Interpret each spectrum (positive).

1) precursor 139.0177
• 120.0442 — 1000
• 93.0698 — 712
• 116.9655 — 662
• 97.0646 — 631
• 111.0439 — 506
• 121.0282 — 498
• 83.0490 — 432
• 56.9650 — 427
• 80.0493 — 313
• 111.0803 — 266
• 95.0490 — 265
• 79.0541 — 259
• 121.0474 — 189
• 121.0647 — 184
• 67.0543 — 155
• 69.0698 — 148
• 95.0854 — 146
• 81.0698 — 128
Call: Formula: undetermined. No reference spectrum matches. Retention 100 s.

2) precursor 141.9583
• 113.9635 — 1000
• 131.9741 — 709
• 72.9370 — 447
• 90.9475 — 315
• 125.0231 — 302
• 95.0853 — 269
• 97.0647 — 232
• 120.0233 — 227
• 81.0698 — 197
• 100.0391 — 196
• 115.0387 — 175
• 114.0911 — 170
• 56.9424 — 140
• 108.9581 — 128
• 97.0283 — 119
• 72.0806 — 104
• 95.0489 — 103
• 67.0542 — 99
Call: Mass differences fit CO to 113.9635. Formula: undetermined. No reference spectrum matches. Retention 101 s.

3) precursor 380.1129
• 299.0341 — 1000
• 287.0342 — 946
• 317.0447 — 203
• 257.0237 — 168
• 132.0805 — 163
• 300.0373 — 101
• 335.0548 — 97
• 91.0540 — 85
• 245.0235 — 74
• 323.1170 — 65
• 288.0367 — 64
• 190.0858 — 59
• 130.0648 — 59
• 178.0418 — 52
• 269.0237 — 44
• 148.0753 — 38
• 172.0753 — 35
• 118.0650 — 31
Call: Small ions: 132.0805 C9H10N+, 130.0648 C9H8N+, 91.0540 C7H7+. Formula: undetermined. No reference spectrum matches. Retention 101 s.

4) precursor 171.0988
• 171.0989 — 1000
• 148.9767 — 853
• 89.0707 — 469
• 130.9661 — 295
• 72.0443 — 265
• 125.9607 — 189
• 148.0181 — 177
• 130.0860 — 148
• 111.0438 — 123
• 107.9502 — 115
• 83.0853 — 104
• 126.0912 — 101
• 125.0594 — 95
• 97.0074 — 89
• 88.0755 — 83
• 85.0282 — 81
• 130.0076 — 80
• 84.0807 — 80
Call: Small ions: 130.0860 C6H12NO2+, 126.0912 C7H12NO+, 125.0594 C7H9O2+, 111.0438 C6H7O2+. Formula: undetermined. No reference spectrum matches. Retention 101 s.

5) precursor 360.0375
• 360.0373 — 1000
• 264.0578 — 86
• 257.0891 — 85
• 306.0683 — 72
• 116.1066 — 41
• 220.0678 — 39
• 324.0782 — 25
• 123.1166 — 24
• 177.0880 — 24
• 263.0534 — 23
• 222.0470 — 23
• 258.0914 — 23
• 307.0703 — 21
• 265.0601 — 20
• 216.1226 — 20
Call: Small ions: 123.1166 C9H15+, 116.1066 C6H14NO+. Formula: undetermined. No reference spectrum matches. Retention 102 s.

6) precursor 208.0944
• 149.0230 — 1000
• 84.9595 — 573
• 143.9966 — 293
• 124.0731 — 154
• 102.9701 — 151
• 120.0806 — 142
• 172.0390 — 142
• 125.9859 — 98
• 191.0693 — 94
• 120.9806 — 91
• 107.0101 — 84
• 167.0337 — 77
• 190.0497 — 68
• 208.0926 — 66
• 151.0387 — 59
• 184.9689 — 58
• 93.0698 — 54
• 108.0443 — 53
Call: Best ion formula, uncertain: C9H15NNaO3+. This ion alone may not settle the call. Much of the strong signal is not assigned to this ion. Retention 103 s.

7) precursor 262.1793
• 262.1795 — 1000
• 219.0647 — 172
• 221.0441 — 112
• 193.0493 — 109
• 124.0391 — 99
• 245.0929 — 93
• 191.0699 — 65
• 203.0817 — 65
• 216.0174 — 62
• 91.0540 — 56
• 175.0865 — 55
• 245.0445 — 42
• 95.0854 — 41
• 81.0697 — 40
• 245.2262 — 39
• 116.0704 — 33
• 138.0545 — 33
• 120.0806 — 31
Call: Best ion formula, uncertain: C16H24NO2+. Retention 103 s.

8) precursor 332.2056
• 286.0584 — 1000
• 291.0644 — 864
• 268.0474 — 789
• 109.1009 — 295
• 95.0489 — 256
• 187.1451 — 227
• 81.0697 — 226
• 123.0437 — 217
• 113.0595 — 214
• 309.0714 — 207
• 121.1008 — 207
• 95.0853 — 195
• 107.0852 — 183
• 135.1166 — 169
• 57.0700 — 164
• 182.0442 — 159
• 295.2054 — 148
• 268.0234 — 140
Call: Best ion formula, uncertain: C16H30NO6+. This scan alone may not settle the call. Retention 105 s.

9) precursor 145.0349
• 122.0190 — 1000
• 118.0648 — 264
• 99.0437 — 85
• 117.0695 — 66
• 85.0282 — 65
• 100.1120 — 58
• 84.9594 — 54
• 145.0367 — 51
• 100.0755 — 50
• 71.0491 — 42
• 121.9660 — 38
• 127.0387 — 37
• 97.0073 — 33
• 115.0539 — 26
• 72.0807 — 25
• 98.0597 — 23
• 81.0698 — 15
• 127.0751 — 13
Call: Small ions: 99.0437 C5H7O2+, 85.0282 C4H5O2+. Formula: undetermined. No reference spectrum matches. Retention 107 s.

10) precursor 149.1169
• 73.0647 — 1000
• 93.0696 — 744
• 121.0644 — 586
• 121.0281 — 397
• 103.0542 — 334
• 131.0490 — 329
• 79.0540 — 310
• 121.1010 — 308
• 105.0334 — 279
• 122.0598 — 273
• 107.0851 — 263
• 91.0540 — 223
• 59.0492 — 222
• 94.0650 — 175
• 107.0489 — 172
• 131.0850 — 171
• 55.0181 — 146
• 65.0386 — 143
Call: C7H17O3+; most likely C7H16O3 as [M+H]+. No structure assigned. Retention 108 s.

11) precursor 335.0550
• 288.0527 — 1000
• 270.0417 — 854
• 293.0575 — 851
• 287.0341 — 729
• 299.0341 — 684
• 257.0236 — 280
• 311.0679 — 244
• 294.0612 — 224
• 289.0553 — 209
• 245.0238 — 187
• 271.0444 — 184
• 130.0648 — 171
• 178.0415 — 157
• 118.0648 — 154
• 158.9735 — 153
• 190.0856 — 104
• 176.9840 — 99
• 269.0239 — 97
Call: C13H17Cl2N2O4+; most likely C13H16Cl2N2O4 as [M+H]+. No structure assigned. Retention 109 s.
Candidates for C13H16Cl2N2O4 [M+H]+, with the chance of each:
  CC(=O)Nc1ccc(C(O)C(CO)NC(=O)C(Cl)Cl)cc1 0.50
  none of these 0.50
Peak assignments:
  118.0648 = C8H8N+
  130.0648 = C9H8N+
  178.0415 = C10H9ClN+ (C3H8ClNO4 lost)
  190.0856 = C11H12NO2+ (C2H5Cl2NO2 lost)
  245.0238 = C10H11Cl2N2O+ (C3H6O3 lost)
  257.0236 = C11H11Cl2N2O+ (C2H6O3 lost)
  269.0239 = C12H11Cl2N2O+ (CH6O3 lost)
  287.0341 = C12H13Cl2N2O2+ (CH4O2 lost)
  293.0575 = C12H17Cl2NO3+•
  299.0341 = C13H13Cl2N2O2+ (2 H2O lost)

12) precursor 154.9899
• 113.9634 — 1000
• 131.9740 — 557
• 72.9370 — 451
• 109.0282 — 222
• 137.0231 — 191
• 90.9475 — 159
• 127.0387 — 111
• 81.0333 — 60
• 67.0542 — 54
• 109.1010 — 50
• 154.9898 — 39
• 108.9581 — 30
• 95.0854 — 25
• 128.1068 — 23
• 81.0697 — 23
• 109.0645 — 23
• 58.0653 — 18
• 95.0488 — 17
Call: Probably not a sample metabolite as such: iron adduct ion, FeC4H7N2O+. Retention 110 s.

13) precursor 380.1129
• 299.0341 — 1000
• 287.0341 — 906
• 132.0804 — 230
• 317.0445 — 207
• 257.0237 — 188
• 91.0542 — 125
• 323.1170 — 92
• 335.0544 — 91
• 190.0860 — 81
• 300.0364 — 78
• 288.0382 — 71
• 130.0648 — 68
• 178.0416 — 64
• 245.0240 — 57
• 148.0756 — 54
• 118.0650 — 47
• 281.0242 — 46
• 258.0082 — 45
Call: Small ions: 132.0804 C9H10N+, 130.0648 C9H8N+, 91.0542 C7H7+. Formula candidates: C16H23NNaO6S+ (score 0.11, explains 83%). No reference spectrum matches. Retention 112 s.

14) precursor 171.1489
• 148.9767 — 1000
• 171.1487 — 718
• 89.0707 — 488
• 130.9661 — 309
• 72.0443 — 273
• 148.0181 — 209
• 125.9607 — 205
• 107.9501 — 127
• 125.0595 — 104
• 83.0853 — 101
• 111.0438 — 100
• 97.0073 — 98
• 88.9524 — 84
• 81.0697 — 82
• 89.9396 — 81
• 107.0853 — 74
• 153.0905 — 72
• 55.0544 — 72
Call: Best ion formula, uncertain: C9H19N2O+. Much of the strong signal is not assigned to this ion. Retention 112 s.

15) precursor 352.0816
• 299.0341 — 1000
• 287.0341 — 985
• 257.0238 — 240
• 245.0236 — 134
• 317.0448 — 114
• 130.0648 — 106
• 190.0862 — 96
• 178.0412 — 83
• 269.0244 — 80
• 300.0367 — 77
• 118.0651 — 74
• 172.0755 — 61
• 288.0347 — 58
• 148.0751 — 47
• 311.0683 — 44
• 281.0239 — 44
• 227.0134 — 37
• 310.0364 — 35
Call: Tentatively CC(=O)Nc1ccc(C(O)C(CO)NC(=O)C(Cl)Cl)cc1 (C13H16Cl2N2O4, [M+NH4]+). Retention 112 s.
Candidates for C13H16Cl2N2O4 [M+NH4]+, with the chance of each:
  CC(=O)Nc1ccc(C(O)C(CO)NC(=O)C(Cl)Cl)cc1 0.67
  CC(=O)Nc1cccc(C(O)C(CO)NC(=O)C(Cl)Cl)c1 (in silico) 0.03
  none of these 0.30
Peak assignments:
  118.0651 = C8H8N+
  130.0648 = C9H8N+
  148.0751 = C9H10NO+
  172.0755 = C11H10NO+ (C2H10Cl2N2O3 lost)
  178.0412 = C10H9ClN+ (C3H11ClN2O4 lost)
  190.0862 = C11H12NO2+ (C2H8Cl2N2O2 lost)
  245.0236 = C10H11Cl2N2O+ (C3H9NO3 lost)
  257.0238 = C11H11Cl2N2O+ (C2H9NO3 lost)
  269.0244 = C12H11Cl2N2O+ (CH9NO3 lost)
  281.0239 = C13H11Cl2N2O+ (H9NO3 lost)
  287.0341 = C12H13Cl2N2O2+ (CH7NO2 lost)
  299.0341 = C13H13Cl2N2O2+ (2 H2O + NH3 lost)
  317.0448 = C13H15Cl2N2O3+ (H2O + NH3 lost)

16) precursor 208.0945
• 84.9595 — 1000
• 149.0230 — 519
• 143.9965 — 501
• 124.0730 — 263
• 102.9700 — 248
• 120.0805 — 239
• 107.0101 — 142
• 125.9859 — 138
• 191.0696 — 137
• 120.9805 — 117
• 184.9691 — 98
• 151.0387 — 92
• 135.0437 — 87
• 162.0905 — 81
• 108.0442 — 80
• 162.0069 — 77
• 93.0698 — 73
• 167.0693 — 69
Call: Best ion formula, uncertain: C9H15NNaO3+. This ion alone may not settle the call. Much of the strong signal is not assigned to this ion. Retention 113 s.

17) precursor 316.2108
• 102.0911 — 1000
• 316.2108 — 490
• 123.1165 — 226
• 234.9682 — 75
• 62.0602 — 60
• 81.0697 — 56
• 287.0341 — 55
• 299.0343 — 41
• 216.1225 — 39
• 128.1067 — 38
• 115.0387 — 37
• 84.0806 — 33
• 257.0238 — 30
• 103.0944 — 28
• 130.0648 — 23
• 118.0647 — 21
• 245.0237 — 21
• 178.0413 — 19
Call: C16H30NO5+; most likely C16H29NO5 as [M+H]+. No structure assigned. Class: Fatty Acyls. Retention 114 s.
Candidates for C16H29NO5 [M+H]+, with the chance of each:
  COC(=O)CCC(=O)OCCN1C(C)(C)CC(O)CC1(C)C 0.11
  CC1(C)CC(OC(=O)CCCC(=O)O)CC(C)(C)N1CCO (in silico) 0.03
  COC(=O)CCC(=O)OC1CC(C)(C)N(CCO)C(C)(C)C1 (in silico) 0.03
  none of these 0.83
Peak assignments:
  62.0602 = C2H8NO+
  81.0697 = C6H9+
  102.0911 = C5H12NO+
  123.1165 = C9H15+ (C7H15NO5 lost)
  316.2108 = C16H30NO5+ (precursor)

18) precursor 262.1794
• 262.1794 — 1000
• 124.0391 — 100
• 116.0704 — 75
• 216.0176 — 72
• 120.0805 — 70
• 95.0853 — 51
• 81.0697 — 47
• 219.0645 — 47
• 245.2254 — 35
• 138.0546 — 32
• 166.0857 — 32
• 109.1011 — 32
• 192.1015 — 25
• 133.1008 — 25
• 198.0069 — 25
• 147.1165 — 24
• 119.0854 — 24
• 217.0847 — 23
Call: Best ion formula, uncertain: C16H24NO2+. This scan alone may not settle the call. Retention 115 s.
Peak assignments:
  81.0697 = C6H9+ (C10H15NO2 lost)
  95.0853 = C7H11+ (C9H13NO2 lost)
  109.1011 = C8H13+ (C8H11NO2 lost)
  116.0704 = C5H10NO2+ (C11H14 lost)
  119.0854 = C9H11+ (C7H13NO2 lost)
  120.0805 = C8H10N+ (C8H14O2 lost)
  124.0391 = C6H6NO2+ (C10H18 lost)
  133.1008 = C10H13+ (C6H11NO2 lost)
  138.0546 = C7H8NO2+ (C9H16 lost)
  147.1165 = C11H15+ (C5H9NO2 lost)
  166.0857 = C9H12NO2+ (C7H12 lost)
  192.1015 = C11H14NO2+ (C5H10 lost)
  262.1794 = C16H24NO2+ (precursor)

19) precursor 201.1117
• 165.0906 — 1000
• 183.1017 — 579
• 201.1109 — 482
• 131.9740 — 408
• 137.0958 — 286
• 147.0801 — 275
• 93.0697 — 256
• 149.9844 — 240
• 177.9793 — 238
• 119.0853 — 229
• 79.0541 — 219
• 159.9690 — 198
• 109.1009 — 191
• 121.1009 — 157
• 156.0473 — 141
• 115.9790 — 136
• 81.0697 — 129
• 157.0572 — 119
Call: C10H17O4+; most likely C10H16O4 as [M+H]+. No structure assigned. Retention 116 s.
Peak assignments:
  79.0541 = C6H7+ (C4H10O4 lost)
  81.0697 = C6H9+ (C4H8O4 lost)
  93.0697 = C7H9+ (C3H8O4 lost)
  109.1009 = C8H13+ (C2H4O4 lost)
  119.0853 = C9H11+ (CH6O4 lost)
  137.0958 = C9H13O+ (CH2O2 + H2O lost)
  147.0801 = C10H11O+ (3 H2O lost)
  165.0906 = C10H13O2+ (2 H2O lost)
  183.1017 = C10H15O3+ (H2O lost)
  201.1109 = C10H17O4+ (precursor)

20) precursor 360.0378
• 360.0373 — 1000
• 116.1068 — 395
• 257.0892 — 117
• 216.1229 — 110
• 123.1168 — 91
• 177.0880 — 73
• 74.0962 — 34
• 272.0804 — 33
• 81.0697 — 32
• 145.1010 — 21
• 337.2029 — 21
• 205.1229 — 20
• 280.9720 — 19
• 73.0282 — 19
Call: Small ions: 145.1010 C11H13+, 123.1168 C9H15+, 116.1068 C6H14NO+, 81.0697 C6H9+, 74.0962 C4H12N+. Formula: undetermined. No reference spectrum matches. Retention 117 s.

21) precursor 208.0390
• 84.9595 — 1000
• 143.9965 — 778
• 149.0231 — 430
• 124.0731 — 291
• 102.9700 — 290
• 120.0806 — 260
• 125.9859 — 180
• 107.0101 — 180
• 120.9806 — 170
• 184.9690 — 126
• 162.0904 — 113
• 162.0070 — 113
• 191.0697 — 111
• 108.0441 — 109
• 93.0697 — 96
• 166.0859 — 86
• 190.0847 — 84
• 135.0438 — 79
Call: Formula: undetermined. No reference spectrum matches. Retention 118 s.

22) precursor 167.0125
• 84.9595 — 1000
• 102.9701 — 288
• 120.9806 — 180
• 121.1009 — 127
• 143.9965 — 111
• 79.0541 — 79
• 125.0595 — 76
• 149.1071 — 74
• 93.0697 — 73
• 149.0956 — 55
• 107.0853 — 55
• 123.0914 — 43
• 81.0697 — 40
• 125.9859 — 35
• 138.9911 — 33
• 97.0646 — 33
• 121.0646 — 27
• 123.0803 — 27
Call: Probably not a sample metabolite as such: calcium adduct ion, CaC5H7N2O2+. This scan alone may not settle the call. Retention 118 s.

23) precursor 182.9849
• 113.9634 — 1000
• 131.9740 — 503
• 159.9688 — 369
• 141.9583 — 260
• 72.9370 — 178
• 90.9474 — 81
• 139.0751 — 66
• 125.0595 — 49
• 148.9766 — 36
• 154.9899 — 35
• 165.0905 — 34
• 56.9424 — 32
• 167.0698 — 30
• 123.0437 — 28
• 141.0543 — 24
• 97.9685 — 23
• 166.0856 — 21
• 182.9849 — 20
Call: Reads as inorganic or metal-containing ion. Retention 118 s.

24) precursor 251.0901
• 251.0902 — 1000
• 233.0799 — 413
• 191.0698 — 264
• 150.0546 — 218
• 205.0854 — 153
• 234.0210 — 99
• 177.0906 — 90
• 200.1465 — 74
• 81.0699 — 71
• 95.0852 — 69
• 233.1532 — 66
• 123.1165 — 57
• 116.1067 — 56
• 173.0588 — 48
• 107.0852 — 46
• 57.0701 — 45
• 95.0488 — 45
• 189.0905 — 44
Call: Best ion formula, uncertain: C13H15O5+. This scan alone may not settle the call. Retention 119 s.
Peak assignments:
  57.0701 = C4H9+ (C9H6O5 lost)
  81.0699 = C6H9+ (C7H6O5 lost)
  95.0488 = C6H7O+ (C7H8O4 lost)
  95.0852 = C7H11+ (C6H4O5 lost)
  107.0852 = C8H11+ (C5H4O5 lost)
  173.0588 = C11H9O2+ (C2H6O3 lost)
  177.0906 = C11H13O2+ (C2H2O3 lost)
  189.0905 = C12H13O2+ (CH2O3 lost)
  191.0698 = C11H11O3+ (C2H4O2 lost)
  205.0854 = C12H13O3+ (CH2O2 lost)
  233.0799 = C13H13O4+ (H2O lost)
  251.0902 = C13H15O5+ (precursor)

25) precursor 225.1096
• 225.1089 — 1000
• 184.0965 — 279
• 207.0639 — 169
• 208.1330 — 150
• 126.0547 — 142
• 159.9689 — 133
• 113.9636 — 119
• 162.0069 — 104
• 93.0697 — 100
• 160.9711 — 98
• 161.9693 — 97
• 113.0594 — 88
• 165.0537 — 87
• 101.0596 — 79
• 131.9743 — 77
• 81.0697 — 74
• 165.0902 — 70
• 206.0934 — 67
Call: Best ion formula, uncertain: C10H18NaO4+. This scan alone may not settle the call. Retention 119 s.

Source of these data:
Organism: Alternaria
Acquired on: Q Exactive
Preparation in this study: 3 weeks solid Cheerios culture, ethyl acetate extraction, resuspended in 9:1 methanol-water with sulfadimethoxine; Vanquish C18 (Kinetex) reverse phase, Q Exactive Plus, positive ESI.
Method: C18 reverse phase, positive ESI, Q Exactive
Material: fungal culture extract
Extract: ethyl acetate
Time: 3 weeks
Title: Chemical and Genetic Fungal Diversity
